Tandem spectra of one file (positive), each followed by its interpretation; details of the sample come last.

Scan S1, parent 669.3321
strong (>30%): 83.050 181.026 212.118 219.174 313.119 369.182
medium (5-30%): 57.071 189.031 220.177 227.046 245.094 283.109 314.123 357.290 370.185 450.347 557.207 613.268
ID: Tentative composition C34H55O9P2+. Another ion of the same compound would help confirm this. Estimated probability 0.77. Eluted at 55.7 min.
Fragment ions: 613.268 C30H47O9P2+; 557.207 C26H39O9P2+; 369.182 C19H30O5P+; 313.119 C15H22O5P+; 283.109 C14H20O4P+; 245.094 C11H18O4P+; 227.046 C10H12O4P+; 219.174 C15H23O+; 189.031 C7H10O4P+; 181.026 C5H10O5P+; 83.050 C5H7O+; 57.071 C4H9+

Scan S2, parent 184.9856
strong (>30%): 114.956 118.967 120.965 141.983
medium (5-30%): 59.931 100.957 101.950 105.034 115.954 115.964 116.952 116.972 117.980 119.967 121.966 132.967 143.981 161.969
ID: Reads as inorganic or metal-containing ion. Estimated probability 0.80. Eluted at 55.7 min.

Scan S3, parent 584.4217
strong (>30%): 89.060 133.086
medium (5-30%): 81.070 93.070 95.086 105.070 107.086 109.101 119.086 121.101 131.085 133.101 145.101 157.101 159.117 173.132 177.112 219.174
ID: Small ions: 173.132 C13H17+, 159.117 C12H15+, 157.101 C12H13+, 145.101 C11H13+, 133.101 C10H13+, 133.086 C6H13O3+, 131.085 C10H11+, 121.101 C9H13+, 119.086 C9H11+, 109.101 C8H13+, 107.086 C8H11+, 105.070 C8H9+, 95.086 C7H11+, 93.070 C7H9+, 89.060 C4H9O2+, 81.070 C6H9+. Possible markers: 133.086 (polyethylene glycol unit), 89.060 (polyethylene glycol unit). Formula: undetermined. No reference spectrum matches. Eluted at 55.7 min.

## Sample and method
Organism or sample type: Nelumbo nucifera
Acquired on: Q Exactive
Study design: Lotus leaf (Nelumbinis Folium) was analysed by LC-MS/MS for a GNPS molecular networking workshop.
Material: leaf
Method: Q Exactive
Title: Workshop molecular network
